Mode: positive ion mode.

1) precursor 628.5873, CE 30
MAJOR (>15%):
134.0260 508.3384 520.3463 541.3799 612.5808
Ion formula probably C38H78NO5+. This scan alone may not settle the call. Much of the strong signal is not assigned to this ion. tR 959 s.

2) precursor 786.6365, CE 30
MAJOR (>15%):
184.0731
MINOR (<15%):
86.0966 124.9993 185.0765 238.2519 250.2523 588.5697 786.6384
Ion formula probably C45H89NO7P+. Likely class: Glycerophospholipids. tR 960 s.
Peaks:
- 786.6384 C45H89NO7P+ precursor
- 250.2523 C17H32N+
- 184.0731 C5H15NO4P+

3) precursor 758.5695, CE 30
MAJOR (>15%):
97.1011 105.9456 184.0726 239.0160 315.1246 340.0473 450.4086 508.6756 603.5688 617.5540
Ion formula probably C42H81NO8P+. tR 959 s.

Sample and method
MS platform: Thermo Orbitrap ID-X Tribrid
Study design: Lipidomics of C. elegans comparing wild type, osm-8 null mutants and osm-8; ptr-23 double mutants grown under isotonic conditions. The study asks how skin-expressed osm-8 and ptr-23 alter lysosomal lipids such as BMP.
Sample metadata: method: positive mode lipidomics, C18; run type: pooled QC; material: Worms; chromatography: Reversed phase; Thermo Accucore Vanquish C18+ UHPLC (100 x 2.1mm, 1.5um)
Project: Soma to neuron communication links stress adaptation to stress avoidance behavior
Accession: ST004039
